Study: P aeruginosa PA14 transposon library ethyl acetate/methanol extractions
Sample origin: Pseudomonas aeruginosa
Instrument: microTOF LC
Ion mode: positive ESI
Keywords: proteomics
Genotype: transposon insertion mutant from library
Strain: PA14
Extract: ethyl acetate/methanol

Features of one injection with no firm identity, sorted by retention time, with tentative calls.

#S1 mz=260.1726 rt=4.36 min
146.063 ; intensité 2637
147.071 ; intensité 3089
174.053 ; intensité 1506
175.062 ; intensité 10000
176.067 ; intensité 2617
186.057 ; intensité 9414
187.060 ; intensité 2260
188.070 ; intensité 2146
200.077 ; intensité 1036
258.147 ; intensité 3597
Probably not a sample metabolite as such: calcium adduct ion, CaC15H26N+. A better scan would help confirm this. Estimated probability 0.65.

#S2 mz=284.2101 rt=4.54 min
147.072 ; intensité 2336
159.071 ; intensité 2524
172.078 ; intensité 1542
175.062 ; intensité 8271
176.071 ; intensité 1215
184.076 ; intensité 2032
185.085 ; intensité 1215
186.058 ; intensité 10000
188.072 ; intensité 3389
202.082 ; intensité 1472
Probably not a sample metabolite as such: calcium adduct ion, CaC14H32N2O+. A better scan would help confirm this. Estimated probability 0.83.

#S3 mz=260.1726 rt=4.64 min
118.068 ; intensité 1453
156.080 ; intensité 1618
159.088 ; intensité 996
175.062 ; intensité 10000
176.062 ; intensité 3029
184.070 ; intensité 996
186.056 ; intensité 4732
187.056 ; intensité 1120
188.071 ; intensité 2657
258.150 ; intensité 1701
Probably not a sample metabolite as such: calcium adduct ion, CaC15H26N+. A better scan would help confirm this. Estimated probability 0.62.

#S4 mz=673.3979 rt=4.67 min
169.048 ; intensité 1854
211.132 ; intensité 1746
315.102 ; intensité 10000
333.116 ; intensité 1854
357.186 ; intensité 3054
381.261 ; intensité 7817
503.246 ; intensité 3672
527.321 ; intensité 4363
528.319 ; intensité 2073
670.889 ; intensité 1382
Tentative composition C36H58NaO10+. This ion alone may not settle the call. Estimated probability 0.67.

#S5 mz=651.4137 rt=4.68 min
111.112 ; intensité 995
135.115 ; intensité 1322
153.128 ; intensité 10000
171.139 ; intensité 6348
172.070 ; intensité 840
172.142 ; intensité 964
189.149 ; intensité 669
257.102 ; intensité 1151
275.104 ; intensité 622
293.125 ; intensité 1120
Tentative composition C36H59O10+. A better scan would help confirm this. Estimated probability 0.63.

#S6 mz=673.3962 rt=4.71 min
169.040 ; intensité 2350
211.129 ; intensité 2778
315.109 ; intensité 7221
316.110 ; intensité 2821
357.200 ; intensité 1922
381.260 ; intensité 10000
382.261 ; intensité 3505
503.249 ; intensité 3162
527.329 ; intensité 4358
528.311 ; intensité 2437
Tentative composition C36H58NaO10+. This ion alone may not settle the call. Estimated probability 0.67.

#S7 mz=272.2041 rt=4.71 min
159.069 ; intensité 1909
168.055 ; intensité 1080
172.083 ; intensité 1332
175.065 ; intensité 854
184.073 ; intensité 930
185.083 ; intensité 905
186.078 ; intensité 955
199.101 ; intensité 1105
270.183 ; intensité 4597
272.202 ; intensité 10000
Tentative composition C18H26NO+. A better scan would help confirm this.

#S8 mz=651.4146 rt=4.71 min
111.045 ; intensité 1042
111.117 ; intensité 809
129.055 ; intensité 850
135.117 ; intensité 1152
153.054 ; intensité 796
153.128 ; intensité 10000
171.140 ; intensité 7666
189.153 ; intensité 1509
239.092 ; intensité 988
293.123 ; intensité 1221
Tentative composition C36H59O10+. A better scan would help confirm this. Estimated probability 0.66.

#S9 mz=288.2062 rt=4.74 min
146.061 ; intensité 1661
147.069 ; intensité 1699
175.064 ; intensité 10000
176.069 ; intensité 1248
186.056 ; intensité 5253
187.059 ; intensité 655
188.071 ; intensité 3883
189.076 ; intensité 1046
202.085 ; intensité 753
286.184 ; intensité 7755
Probably not a sample metabolite as such: calcium adduct ion, CaC17H30N+. Estimated probability 0.56.

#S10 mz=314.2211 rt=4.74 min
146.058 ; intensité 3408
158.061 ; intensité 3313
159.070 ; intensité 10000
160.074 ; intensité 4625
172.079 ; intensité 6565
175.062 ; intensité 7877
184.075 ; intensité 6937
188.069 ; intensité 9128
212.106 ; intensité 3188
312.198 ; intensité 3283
Probably not a sample metabolite as such: calcium adduct ion, CaC17H33NNa+. Estimated probability 0.66.

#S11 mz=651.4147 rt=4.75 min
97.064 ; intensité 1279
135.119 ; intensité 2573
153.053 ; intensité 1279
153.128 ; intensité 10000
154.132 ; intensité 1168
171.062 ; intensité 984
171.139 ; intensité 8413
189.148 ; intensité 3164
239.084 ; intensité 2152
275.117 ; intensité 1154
Tentative composition C36H59O10+. A better scan would help confirm this. Estimated probability 0.69.

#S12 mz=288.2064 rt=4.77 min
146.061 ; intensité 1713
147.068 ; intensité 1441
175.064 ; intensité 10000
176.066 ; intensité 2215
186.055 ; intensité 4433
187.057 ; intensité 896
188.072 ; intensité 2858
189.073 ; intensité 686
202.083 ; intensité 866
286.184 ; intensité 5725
Probably not a sample metabolite as such: calcium adduct ion, CaC17H30N+. Estimated probability 0.56.

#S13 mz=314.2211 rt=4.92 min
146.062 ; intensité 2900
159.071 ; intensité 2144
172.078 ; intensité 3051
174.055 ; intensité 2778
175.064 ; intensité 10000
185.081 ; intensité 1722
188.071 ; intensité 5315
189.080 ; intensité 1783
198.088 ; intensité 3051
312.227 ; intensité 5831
Probably not a sample metabolite as such: magnesium adduct ion, MgC16H31N2ONa+. Estimated probability 0.61.

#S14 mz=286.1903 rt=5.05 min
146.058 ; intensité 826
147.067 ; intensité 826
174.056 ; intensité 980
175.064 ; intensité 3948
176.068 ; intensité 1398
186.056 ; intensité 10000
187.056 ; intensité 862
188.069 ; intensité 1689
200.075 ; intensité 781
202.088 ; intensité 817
Probably not a sample metabolite as such: calcium adduct ion, CaC17H28N+. Estimated probability 0.81.

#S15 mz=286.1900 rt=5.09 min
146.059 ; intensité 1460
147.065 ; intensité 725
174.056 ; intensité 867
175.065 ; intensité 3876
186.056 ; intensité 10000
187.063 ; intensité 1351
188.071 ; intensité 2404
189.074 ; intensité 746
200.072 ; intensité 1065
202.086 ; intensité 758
Probably not a sample metabolite as such: calcium adduct ion, CaC17H28N+. Estimated probability 0.81.

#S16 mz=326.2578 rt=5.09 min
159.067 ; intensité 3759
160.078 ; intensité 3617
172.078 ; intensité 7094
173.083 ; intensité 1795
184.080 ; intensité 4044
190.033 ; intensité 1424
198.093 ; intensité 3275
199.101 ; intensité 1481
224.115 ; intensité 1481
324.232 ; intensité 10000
Probably not a sample metabolite as such: calcium adduct ion, CaC17H38N2O+. Estimated probability 0.68.

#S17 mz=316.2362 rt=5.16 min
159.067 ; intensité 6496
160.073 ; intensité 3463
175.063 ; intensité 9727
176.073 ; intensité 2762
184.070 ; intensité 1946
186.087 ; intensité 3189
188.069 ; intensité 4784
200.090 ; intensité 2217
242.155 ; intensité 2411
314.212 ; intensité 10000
Probably not a sample metabolite as such: magnesium adduct ion, MgC16H33N2ONa+. Estimated probability 0.55.

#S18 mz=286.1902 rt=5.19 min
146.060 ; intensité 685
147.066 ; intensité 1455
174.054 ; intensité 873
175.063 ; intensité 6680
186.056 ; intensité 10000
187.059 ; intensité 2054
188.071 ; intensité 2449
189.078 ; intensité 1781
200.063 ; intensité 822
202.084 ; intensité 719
Probably not a sample metabolite as such: calcium adduct ion, CaC17H28N+. Estimated probability 0.81.

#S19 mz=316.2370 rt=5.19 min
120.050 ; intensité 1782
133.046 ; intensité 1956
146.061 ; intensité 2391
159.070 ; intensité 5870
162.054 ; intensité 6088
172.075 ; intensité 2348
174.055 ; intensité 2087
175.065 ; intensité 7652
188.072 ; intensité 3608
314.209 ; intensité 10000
Probably not a sample metabolite as such: magnesium adduct ion, MgC16H33N2ONa+. Estimated probability 0.55.

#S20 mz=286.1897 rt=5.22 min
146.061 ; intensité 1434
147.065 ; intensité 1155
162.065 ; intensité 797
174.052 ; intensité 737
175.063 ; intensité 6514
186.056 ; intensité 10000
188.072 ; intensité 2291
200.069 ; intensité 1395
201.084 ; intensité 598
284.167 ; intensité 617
Probably not a sample metabolite as such: calcium adduct ion, CaC15H29NNa+. Estimated probability 0.79.

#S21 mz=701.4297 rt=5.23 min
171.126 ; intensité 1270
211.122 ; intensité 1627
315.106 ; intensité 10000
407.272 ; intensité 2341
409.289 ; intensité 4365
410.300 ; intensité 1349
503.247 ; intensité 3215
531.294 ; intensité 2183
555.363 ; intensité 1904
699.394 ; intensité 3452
Tentative composition C44H58N2NaO4+. This ion alone may not settle the call. Estimated probability 0.51.

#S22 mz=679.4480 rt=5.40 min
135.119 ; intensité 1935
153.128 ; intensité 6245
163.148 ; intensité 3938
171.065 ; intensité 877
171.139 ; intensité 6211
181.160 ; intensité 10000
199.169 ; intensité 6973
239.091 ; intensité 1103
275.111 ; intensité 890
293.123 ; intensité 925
Tentative composition C44H59N2O4+. This ion alone may not settle the call. Estimated probability 0.52.

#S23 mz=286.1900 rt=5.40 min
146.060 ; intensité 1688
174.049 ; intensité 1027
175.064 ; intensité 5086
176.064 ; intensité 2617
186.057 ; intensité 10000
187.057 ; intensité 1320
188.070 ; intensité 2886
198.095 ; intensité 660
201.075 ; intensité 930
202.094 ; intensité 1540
Probably not a sample metabolite as such: calcium adduct ion, CaC15H29NNa+. Estimated probability 0.79.

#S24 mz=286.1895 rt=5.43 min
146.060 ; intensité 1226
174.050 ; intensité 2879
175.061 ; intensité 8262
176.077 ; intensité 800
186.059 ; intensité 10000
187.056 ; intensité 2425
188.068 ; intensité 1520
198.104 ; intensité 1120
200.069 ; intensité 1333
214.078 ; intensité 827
Probably not a sample metabolite as such: calcium adduct ion, CaC15H29NNa+. Estimated probability 0.79.

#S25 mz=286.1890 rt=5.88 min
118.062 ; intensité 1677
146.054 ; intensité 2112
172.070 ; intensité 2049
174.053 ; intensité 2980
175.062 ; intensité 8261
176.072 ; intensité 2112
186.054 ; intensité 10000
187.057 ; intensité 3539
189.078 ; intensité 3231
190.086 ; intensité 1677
Probably not a sample metabolite as such: calcium adduct ion, CaC17H28N+. A better scan would help confirm this. Estimated probability 0.75.

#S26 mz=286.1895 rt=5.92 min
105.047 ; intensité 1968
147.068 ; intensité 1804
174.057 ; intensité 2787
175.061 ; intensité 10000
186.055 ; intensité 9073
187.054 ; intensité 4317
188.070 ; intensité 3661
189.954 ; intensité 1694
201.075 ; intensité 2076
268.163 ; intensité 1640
Probably not a sample metabolite as such: calcium adduct ion, CaC13H30N2O2+. Estimated probability 0.54.

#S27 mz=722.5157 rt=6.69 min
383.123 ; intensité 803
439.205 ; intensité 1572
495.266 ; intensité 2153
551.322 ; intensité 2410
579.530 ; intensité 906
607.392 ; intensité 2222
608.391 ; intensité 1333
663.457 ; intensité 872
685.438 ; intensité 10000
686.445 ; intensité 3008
Tentative composition C39H74NNaO7P+. This ion alone may not settle the call. Some main peaks are unassigned, so the spectrum may be mixed.

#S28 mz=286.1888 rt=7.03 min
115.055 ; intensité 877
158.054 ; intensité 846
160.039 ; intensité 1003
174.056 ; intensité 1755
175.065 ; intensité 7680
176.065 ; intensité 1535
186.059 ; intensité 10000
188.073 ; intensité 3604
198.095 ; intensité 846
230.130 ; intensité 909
Probably not a sample metabolite as such: calcium adduct ion, CaC17H28N+. A better scan would help confirm this. Estimated probability 0.77.

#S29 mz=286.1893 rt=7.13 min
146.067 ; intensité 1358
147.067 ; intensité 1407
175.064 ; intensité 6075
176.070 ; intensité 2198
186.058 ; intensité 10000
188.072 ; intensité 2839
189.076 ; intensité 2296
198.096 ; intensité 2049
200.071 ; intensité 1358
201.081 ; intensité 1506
Probably not a sample metabolite as such: calcium adduct ion, CaC17H28N+. A better scan would help confirm this. Estimated probability 0.72.

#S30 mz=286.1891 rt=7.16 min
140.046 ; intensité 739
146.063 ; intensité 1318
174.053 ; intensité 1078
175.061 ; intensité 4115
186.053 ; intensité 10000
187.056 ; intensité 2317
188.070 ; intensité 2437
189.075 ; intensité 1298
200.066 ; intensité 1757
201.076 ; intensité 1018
Probably not a sample metabolite as such: calcium adduct ion, CaC17H28N+. A better scan would help confirm this. Estimated probability 0.74.

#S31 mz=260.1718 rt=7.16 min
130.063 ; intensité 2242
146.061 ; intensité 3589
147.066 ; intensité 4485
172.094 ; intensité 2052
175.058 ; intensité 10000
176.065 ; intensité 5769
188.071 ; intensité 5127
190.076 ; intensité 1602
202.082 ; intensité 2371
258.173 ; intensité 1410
Probably not a sample metabolite as such: calcium adduct ion, CaC15H26N+. A better scan would help confirm this. Estimated probability 0.65.

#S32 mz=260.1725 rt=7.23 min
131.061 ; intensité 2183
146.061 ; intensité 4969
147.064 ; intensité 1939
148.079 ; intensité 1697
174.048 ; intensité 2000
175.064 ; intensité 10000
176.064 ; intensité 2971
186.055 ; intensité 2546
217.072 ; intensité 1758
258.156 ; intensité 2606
Probably not a sample metabolite as such: calcium adduct ion, CaC15H26N+. A better scan would help confirm this. Estimated probability 0.67.
